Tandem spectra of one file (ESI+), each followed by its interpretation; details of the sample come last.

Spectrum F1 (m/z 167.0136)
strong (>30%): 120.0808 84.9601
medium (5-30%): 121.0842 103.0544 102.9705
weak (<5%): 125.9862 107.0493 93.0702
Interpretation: Probably not a sample metabolite as such: calcium adduct ion, CaC5H7N2O2+. A better scan would help confirm this. Confidence 0.52. RT = 2.3 min

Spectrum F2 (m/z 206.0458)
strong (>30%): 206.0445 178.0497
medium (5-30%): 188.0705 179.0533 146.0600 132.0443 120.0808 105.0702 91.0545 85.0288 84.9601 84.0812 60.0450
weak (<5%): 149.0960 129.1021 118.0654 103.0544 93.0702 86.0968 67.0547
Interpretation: Small ions: 91.0545 C7H7+, 85.0288 C4H5O2+. RT = 2.3 min

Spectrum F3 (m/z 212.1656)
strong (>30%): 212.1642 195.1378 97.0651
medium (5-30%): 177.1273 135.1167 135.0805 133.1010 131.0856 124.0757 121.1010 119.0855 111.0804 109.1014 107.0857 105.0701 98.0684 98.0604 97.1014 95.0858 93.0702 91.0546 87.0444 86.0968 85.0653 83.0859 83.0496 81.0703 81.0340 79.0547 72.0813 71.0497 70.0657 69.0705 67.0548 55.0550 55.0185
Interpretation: Ion formula probably C12H22NO2+. Confidence 0.89. RT = 2.3 min.
Fragment ions: 55.0185 = C3H3O+ (C9H19NO lost); 55.0550 = C4H7+ (C8H15NO2 lost); 67.0548 = C5H7+ (C7H15NO2 lost); 69.0705 = C5H9+ (C7H13NO2 lost); 70.0657 = C4H8N+ (C8H14O2 lost); 71.0497 = C4H7O+ (C8H15NO lost); 72.0813 = C4H10N+ (C8H12O2 lost); 79.0547 = C6H7+ (C6H15NO2 lost); 81.0340 = C5H5O+ (C7H17NO lost); 81.0703 = C6H9+ (C6H13NO2 lost); 83.0496 = C5H7O+ (C7H15NO lost); 83.0859 = C6H11+ (C6H11NO2 lost); 85.0653 = C5H9O+ (C7H13NO lost); 86.0968 = C5H12N+ (C7H10O2 lost); 87.0444 = C4H7O2+ (C8H15N lost); 91.0546 = C7H7+ (C5H15NO2 lost); 93.0702 = C7H9+ (C5H13NO2 lost); 95.0858 = C7H11+ (C5H11NO2 lost); 97.0651 = C6H9O+ (C6H13NO lost); 97.1014 = C7H13+ (C5H9NO2 lost); 98.0604 = C5H8NO+ (C7H14O lost); 105.0701 = C8H9+ (C4H13NO2 lost); 107.0857 = C8H11+ (C4H11NO2 lost); 109.1014 = C8H13+ (C4H9NO2 lost); 111.0804 = C7H11O+ (C5H11NO lost); 119.0855 = C9H11+ (C3H11NO2 lost); 121.1010 = C9H13+ (C3H9NO2 lost); 124.0757 = C7H10NO+ (C5H12O lost); 131.0856 = C10H11+ (C2H11NO2 lost); 133.1010 = C10H13+ (C2H9NO2 lost); 135.0805 = C9H11O+ (C3H11NO lost); 135.1167 = C10H15+ (C2H7NO2 lost); 177.1273 = C12H17O+ (H2O + NH3 lost); 195.1378 = C12H19O2+ (NH3 lost); 212.1642 = C12H22NO2+ (precursor)

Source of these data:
Source: Mus musculus
Instrument: Q Exactive Plus
Preparation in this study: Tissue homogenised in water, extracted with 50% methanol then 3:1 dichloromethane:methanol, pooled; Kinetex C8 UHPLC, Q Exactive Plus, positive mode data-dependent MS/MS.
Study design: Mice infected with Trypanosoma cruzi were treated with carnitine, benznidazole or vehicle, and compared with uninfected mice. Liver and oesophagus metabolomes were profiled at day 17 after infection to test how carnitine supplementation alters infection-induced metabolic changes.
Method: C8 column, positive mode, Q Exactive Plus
Material: oesophagus
Time: 17 days after infection
Treatment: infected, carnitine
Strain: C3H/HeJ
Health: acute Chagas disease
Study: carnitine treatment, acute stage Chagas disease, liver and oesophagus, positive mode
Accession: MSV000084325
